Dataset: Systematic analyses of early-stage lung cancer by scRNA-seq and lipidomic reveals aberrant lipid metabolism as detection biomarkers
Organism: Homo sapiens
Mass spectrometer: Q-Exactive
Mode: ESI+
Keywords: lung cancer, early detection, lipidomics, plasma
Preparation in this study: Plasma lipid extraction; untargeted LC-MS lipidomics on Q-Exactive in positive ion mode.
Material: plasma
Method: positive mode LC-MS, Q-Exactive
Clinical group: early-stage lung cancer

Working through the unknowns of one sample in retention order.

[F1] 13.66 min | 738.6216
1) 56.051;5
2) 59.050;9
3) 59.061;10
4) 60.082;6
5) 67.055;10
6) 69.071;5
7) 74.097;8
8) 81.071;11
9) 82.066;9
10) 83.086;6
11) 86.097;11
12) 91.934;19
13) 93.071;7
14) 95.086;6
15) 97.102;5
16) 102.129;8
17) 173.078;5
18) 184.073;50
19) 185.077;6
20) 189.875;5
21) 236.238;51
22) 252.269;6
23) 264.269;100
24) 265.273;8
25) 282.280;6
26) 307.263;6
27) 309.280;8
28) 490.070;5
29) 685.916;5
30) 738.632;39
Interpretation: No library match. Formula: undetermined. By mass alone: 102.129 C6H16N+, 97.102 C7H13+, 95.086 C7H11+, 93.071 C7H9+, 86.097 C5H12N+, 83.086 C6H11+, 82.066 C5H8N+, 81.071 C6H9+, 74.097 C4H12N+, 67.055 C5H7+, 60.082 C3H10N+, 59.061 C2H7N2+, 59.050 C3H7O+.

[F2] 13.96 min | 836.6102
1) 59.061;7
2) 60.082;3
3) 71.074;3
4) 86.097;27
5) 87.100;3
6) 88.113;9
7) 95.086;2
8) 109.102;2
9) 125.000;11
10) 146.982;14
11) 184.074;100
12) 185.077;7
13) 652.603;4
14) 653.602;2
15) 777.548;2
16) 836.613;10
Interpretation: Likely the lipid PC 40:6 (C48H84NO8P, [M+H]+). What was isolated is the M+2 isotope of that ion.

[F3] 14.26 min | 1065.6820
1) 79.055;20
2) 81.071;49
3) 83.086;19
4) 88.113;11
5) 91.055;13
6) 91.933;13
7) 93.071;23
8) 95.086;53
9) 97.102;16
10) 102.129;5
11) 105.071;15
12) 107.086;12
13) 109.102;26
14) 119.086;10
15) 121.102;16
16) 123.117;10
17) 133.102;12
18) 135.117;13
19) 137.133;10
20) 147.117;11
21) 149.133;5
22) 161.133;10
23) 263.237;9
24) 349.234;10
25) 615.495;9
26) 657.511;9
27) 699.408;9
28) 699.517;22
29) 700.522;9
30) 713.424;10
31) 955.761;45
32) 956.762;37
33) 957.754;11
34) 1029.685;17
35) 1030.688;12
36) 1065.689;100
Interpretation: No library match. Formula: undetermined. By mass alone: 161.133 C12H17+, 149.133 C11H17+, 147.117 C11H15+, 137.133 C10H17+, 135.117 C10H15+, 133.102 C10H13+, 123.117 C9H15+, 121.102 C9H13+, 119.086 C9H11+, 109.102 C8H13+, 107.086 C8H11+, 105.071 C8H9+, 102.129 C6H16N+, 97.102 C7H13+, 95.086 C7H11+, 93.071 C7H9+, 91.055 C7H7+, 88.113 C5H14N+, 83.086 C6H11+, 81.071 C6H9+, 79.055 C6H7+.

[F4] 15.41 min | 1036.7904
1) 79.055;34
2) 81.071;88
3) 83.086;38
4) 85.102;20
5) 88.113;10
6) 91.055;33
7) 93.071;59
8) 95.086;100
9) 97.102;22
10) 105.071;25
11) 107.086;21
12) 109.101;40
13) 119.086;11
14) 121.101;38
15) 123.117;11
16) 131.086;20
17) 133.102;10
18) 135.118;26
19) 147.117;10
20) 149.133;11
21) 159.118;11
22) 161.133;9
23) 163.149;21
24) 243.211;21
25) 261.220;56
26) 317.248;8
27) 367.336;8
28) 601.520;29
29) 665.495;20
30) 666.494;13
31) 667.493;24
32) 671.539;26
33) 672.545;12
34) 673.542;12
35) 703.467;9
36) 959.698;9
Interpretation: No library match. Formula: undetermined. By mass alone: 163.149 C12H19+, 161.133 C12H17+, 159.118 C12H15+, 149.133 C11H17+, 147.117 C11H15+, 135.118 C10H15+, 133.102 C10H13+, 131.086 C10H11+, 123.117 C9H15+, 121.101 C9H13+, 119.086 C9H11+, 109.101 C8H13+, 107.086 C8H11+, 105.071 C8H9+, 97.102 C7H13+, 95.086 C7H11+, 93.071 C7H9+, 91.055 C7H7+, 88.113 C5H14N+, 85.102 C6H13+, 83.086 C6H11+, 81.071 C6H9+, 79.055 C6H7+.

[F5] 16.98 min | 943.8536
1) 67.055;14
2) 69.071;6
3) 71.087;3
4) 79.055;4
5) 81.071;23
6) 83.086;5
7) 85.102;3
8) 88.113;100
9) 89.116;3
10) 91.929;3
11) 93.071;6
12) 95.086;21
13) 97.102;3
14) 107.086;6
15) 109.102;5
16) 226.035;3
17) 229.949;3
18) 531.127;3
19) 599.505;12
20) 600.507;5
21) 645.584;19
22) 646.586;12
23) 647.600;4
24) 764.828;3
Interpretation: Best ion formula, uncertain: C60H112NO6+. What was isolated is the M+1 isotope of that ion.

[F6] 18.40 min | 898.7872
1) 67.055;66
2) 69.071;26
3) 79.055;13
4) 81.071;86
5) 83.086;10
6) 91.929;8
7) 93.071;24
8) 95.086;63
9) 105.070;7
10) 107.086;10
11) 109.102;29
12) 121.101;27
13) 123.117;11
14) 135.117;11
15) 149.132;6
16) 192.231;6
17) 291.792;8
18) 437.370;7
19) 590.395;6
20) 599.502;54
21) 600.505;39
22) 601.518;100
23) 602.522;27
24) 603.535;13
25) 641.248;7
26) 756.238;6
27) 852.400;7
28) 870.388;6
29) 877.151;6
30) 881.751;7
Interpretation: Composition C57H104NO6+; not identified further. Class: Glycerolipids.
Peaks: 67.055 = C5H7+ | 69.071 = C5H9+ | 79.055 = C6H7+ | 81.071 = C6H9+ | 83.086 = C6H11+ | 93.071 = C7H9+ | 95.086 = C7H11+ | 105.070 = C8H9+ | 107.086 = C8H11+ | 109.102 = C8H13+ | 121.101 = C9H13+ | 123.117 = C9H15+ | 135.117 = C10H15+ | 600.505 = C38H66NO4+ | 603.535 = C39H71O4+

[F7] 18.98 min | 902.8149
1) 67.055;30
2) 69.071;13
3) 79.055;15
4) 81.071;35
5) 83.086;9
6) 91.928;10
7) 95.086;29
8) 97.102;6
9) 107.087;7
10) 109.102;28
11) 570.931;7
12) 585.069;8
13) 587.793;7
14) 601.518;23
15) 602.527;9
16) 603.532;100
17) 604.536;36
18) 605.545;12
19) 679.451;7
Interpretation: Composition C57H108NO6+; not identified further. Class: Glycerolipids.
Peaks: 67.055 = C5H7+ | 69.071 = C5H9+ | 79.055 = C6H7+ | 81.071 = C6H9+ | 83.086 = C6H11+ | 95.086 = C7H11+ | 97.102 = C7H13+ | 107.087 = C8H11+ | 109.102 = C8H13+ | 605.545 = C38H71NO4+•
